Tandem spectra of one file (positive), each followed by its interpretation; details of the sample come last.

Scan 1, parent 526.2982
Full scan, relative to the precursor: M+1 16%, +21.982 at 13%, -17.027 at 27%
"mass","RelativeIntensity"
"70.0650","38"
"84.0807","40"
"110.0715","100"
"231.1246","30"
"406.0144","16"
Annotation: Ion formula probably C23H40N7O7+. Estimated probability 0.57. Elutes at 15.2 min. Collision energy 50.
Peak assignments: m/z 231.1246 C12H15N4O+ | m/z 110.0715 C5H8N3+ | m/z 84.0807 C5H10N+ | m/z 70.0650 C4H8N+

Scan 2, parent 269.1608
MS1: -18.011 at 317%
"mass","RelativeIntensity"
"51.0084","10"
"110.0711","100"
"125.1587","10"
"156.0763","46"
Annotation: Likely Histidinyl-Isoleucine, CCC(C)C(NC(=O)C(N)Cc1c[nH]cn1)C(=O)O or a close isomer (C12H20N4O3, [M+H]+). Estimated probability 0.71. Elutes at 15.2 min. Collision energy 50.
Peak assignments: m/z 156.0763 C6H10N3O2+ | m/z 110.0711 C5H8N3+ | m/z 51.0084 H3O3+

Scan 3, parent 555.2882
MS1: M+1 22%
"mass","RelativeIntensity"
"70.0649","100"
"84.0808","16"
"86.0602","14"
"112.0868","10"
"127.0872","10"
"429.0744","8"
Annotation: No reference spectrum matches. Candidate ion formulas, none certain: C23H39N8O8+ (score 0.13, explains 77%). Small ions: 112.0868 C5H10N3+, 86.0602 C4H8NO+, 84.0808 C5H10N+, 70.0649 C4H8N+. Often a marker: 84.0808 (lysine or pipecolate immonium), 70.0649 (proline immonium); isomers are possible. Elutes at 15.3 min. Collision energy 50.

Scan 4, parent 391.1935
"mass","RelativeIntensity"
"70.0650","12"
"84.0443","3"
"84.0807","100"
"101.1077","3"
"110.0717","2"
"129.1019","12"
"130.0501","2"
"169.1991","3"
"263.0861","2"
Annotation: Ion formula probably C14H27N6O7+. Estimated probability 0.50. The spectrum may be mixed. Elutes at 15.2 min. Collision energy 50.
Peak assignments: m/z 129.1019 C6H13N2O+ | m/z 84.0807 C5H10N+ | m/z 70.0650 C4H8N+

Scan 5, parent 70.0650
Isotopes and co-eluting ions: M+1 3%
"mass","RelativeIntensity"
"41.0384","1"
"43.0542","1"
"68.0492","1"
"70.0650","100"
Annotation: Composition C4H8N+; not identified further. Estimated probability 0.99. Elutes at 15.2 min. Collision energy 50.
Peak assignments: m/z 70.0650 C4H8N+ precursor | m/z 43.0542 C3H7+ loss of HCN | m/z 41.0384 C3H5+ loss of CH3N

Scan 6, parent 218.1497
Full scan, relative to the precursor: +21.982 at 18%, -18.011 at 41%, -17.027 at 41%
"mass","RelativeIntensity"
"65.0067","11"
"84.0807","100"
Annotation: Composition C9H20N3O3+; not identified further. This scan alone may not settle the call. Estimated probability 0.97. Elutes at 15.2 min. Collision energy 50.
Peak assignments: m/z 84.0807 C5H10N+

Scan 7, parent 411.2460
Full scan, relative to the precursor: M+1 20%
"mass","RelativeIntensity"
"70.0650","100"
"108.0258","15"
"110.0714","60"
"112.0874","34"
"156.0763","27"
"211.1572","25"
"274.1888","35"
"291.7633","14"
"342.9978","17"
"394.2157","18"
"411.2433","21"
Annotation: Tentatively CC(C)C(NC(=O)C(N)CCCN=C(N)N)C(=O)NC(Cc1cnc[nH]1)C(=O)O or a related isomer (C17H30N8O4, [M+H]+). Estimated probability 0.66. Elutes at 15.2 min. Collision energy 50.
Candidates for C17H30N8O4 [M+H]+, with the chance of each: CC(C)C(NC(=O)C(N)CCCN=C(N)N)C(=O)NC(Cc1cnc[nH]1)C(=O)O (66%) | not listed (34%)
Peak assignments: m/z 411.2433 C17H31N8O4+ precursor | m/z 156.0763 C6H10N3O2+ | m/z 112.0874 C5H10N3+ | m/z 110.0714 C5H8N3+ | m/z 70.0650 C4H8N+

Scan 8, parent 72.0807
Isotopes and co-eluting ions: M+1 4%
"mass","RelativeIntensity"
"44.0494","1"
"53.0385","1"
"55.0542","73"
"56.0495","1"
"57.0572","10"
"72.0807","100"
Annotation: Composition C4H10N+; not identified further. Estimated probability 1.00. Elutes at 15.2 min. Collision energy 50.
Peak assignments: m/z 72.0807 C4H10N+ precursor | m/z 55.0542 C4H7+ loss of NH3

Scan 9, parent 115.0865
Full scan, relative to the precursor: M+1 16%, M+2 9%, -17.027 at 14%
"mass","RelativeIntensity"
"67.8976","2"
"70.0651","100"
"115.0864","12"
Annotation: Composition C5H11N2O+; not identified further. This scan alone may not settle the call. Estimated probability 0.98. Elutes at 15.3 min. Collision energy 50.
Candidates, with the chance of each: Ornithine, NCCCC(N)C(=O)O as [M+H-H2O]+ (30%) | prolinamide, NC(=O)C1CCCN1 as [M+H]+ (7%) | 3-aminopiperidin-2-one, NC1CCCNC1=O as [M+H]+ (4%) | not listed (59%)
Peak assignments: m/z 115.0864 C5H11N2O+ precursor | m/z 70.0651 C4H8N+ loss of CH3NO

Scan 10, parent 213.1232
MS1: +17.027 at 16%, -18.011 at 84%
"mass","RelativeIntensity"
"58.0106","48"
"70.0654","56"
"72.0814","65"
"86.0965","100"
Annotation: Ion C10H17N2O3+, likely [M+H]+ of C10H16N2O3; structure open. Estimated probability 0.79. Elutes at 15.2 min. Collision energy 50.
Peak assignments: m/z 86.0965 C5H12N+ | m/z 72.0814 C4H10N+ | m/z 70.0654 C4H8N+

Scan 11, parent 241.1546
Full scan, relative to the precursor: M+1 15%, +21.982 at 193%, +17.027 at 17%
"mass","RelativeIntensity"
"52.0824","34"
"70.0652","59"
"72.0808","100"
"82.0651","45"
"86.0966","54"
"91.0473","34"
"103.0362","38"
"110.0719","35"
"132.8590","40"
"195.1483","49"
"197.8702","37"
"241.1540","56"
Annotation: Ion C12H21N2O3+, likely [M+H]+ of C12H20N2O3; structure open. Likely class: Carboxylic acids and derivatives. Estimated probability 0.81. Elutes at 15.3 min. Collision energy 50.
Peak assignments: m/z 241.1540 C12H21N2O3+ precursor | m/z 195.1483 C11H19N2O+ loss of CH2O2 | m/z 86.0966 C5H12N+ | m/z 82.0651 C5H8N+ | m/z 72.0808 C4H10N+ | m/z 70.0652 C4H8N+

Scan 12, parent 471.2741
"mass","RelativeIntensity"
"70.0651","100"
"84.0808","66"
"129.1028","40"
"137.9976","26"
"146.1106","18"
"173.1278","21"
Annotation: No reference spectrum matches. No confident formula. Small ions: 173.1278 C8H17N2O2+, 84.0808 C5H10N+, 70.0651 C4H8N+. Often a marker: 84.0808 (lysine or pipecolate immonium), 70.0651 (proline immonium); isomers are possible. Elutes at 15.2 min. Collision energy 50.

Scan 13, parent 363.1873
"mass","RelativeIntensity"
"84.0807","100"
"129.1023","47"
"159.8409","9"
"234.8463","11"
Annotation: Ion C14H27N4O7+, likely [M+H]+ of C14H26N4O7; structure open. This scan alone may not settle the call. Estimated probability 0.89. Elutes at 15.2 min. Collision energy 50.
Peak assignments: m/z 129.1023 C6H13N2O+ | m/z 84.0807 C5H10N+

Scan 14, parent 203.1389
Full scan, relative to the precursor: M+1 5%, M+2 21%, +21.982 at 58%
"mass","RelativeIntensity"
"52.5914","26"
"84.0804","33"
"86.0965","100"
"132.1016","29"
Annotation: Ion C9H19N2O3+, likely [M+H]+ of C9H18N2O3; structure open. Estimated probability 0.98. Elutes at 15.3 min. Collision energy 50.
Candidates for C9H18N2O3 [M+H]+, with the chance of each: Ala-Leu, CC(C)CC(NC(=O)C(C)N)C(=O)O (39%) | Ala-Ile, CCC(C)C(NC(=O)C(C)N)C(=O)O (10%) | not listed (51%)
Peak assignments: m/z 132.1016 C6H14NO2+ loss of C3H5NO | m/z 86.0965 C5H12N+ | m/z 84.0804 C5H10N+

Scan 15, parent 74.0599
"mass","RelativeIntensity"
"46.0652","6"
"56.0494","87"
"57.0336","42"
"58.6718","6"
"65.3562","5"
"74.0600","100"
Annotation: Ion C3H8NO+, likely [M+H]+ of C3H7NO; structure open. Estimated probability 0.89. Elutes at 15.2 min. Collision energy 50.
Candidates for C3H7NO [M+H]+, with the chance of each: Aminoacetone, CC(=O)CN (39%) | Propanamide, CCC(N)=O (9%) | 2-aminoprop-2-en-1-ol, C=C(N)CO (3%) | not listed (49%)
Peak assignments: m/z 74.0600 C3H8NO+ precursor | m/z 57.0336 C3H5O+ loss of NH3 | m/z 56.0494 C3H6N+ loss of H2O | m/z 46.0652 C2H8N+ loss of CO

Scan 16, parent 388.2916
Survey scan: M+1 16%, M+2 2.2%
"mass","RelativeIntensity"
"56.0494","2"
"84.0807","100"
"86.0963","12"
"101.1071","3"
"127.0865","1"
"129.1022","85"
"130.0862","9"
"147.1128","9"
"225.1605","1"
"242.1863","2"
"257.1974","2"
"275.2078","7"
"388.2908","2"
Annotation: Ion C18H38N5O4+, likely [M+H]+ of C18H37N5O4; structure open. Estimated probability 0.99. Elutes at 15.3 min. Collision energy 50.
Candidates for C18H37N5O4 [M+H]+, with the chance of each: lysylleucyllysine, CC(C)CC(NC(=O)C(N)CCCCN)C(=O)NC(CCCCN)C(=O)O (13%) | leucyllysyllysine, CC(C)CC(N)C(=O)NC(CCCCN)C(=O)NC(CCCCN)C(=O)O (4%) | lysylisoleucyllysine, CCC(C)C(NC(=O)C(N)CCCCN)C(=O)NC(CCCCN)C(=O)O (4%) | not listed (79%)
Peak assignments: m/z 388.2908 C18H38N5O4+ precursor | m/z 275.2078 C12H27N4O3+ | m/z 147.1128 C6H15N2O2+ | m/z 130.0862 C6H12NO2+ | m/z 129.1022 C6H13N2O+ | m/z 86.0963 C5H12N+ | m/z 84.0807 C5H10N+

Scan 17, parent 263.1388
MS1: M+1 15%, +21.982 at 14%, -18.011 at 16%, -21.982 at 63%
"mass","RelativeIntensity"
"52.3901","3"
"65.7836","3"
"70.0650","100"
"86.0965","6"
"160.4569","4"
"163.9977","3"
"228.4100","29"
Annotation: Ion formula probably C14H19N2O3+. Estimated probability 0.88. Elutes at 15.2 min. Collision energy 50.
Candidates for C14H18N2O3 [M+H]+, with the chance of each: Prolylyphenylalanine, O=C(O)C(Cc1ccccc1)NC(=O)C1CCCN1 (22%) | not listed (78%)
Peak assignments: m/z 86.0965 C5H12N+ | m/z 70.0650 C4H8N+

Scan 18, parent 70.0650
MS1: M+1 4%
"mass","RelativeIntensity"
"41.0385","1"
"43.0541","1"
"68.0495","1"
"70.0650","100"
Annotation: Composition C4H8N+; not identified further. May be an in-source fragment. Estimated probability 0.99. Elutes at 15.2 min. Collision energy 50.
Peak assignments: m/z 70.0650 C4H8N+ precursor | m/z 43.0541 C3H7+ loss of HCN | m/z 41.0385 C3H5+ loss of CH3N

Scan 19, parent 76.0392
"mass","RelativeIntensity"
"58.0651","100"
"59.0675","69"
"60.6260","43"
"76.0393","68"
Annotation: Ion formula probably C2H6NO2+. Some main peaks are unassigned, so the spectrum may be mixed. Elutes at 15.2 min. Collision energy 50.

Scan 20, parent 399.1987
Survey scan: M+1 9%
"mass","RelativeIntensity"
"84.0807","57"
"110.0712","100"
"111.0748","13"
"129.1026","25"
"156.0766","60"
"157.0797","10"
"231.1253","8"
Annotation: Ion C16H27N6O6+, likely [M+H]+ of C16H26N6O6; structure open. Likely class: Polypeptides. Estimated probability 0.96. Elutes at 15.2 min. Collision energy 50.
Candidates for C16H26N6O6 [M+H]+, with the chance of each: NCCCCC(NC(=O)C(N)CC(=O)O)C(=O)NC(Cc1cnc[nH]1)C(=O)O (8%) | NCCCCC(N)C(=O)NC(CC(=O)O)C(=O)NC(Cc1cnc[nH]1)C(=O)O (4%) | not listed (88%)
Peak assignments: m/z 156.0766 C6H10N3O2+ | m/z 129.1026 C6H13N2O+ | m/z 110.0712 C5H8N3+ | m/z 84.0807 C5H10N+

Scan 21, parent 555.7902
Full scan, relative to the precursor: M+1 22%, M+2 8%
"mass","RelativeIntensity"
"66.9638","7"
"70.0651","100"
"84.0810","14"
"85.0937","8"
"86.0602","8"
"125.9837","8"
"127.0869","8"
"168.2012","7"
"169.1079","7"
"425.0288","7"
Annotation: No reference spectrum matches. No confident formula. Small ions: 169.1079 C7H13N4O+, 127.0869 C6H11N2O+, 86.0602 C4H8NO+, 84.0810 C5H10N+, 70.0651 C4H8N+. Often a marker: 70.0651 (proline immonium); isomers are possible. Elutes at 15.3 min. Collision energy 50.

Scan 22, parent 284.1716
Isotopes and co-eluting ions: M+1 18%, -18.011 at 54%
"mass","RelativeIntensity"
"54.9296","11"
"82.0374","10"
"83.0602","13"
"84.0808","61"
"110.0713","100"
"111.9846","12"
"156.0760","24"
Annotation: Likely lysylhistidine, NCCCCC(N)C(=O)NC(Cc1cnc[nH]1)C(=O)O or a close isomer (C12H21N5O3, [M+H]+). Estimated probability 0.70. Elutes at 15.2 min. Collision energy 50.
Candidates for C12H21N5O3 [M+H]+, with the chance of each: lysylhistidine, NCCCCC(N)C(=O)NC(Cc1cnc[nH]1)C(=O)O (70%) | not listed (30%)
Peak assignments: m/z 156.0760 C6H10N3O2+ | m/z 110.0713 C5H8N3+ | m/z 84.0808 C5H10N+ | m/z 83.0602 C4H7N2+

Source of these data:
Source: Escherichia coli
Instrument: Thermo Orbitrap Exploris 240
Treatment: untreated growth control
Strain: clinical isolate
Time: 2 h
Material: culture supernatant
Title: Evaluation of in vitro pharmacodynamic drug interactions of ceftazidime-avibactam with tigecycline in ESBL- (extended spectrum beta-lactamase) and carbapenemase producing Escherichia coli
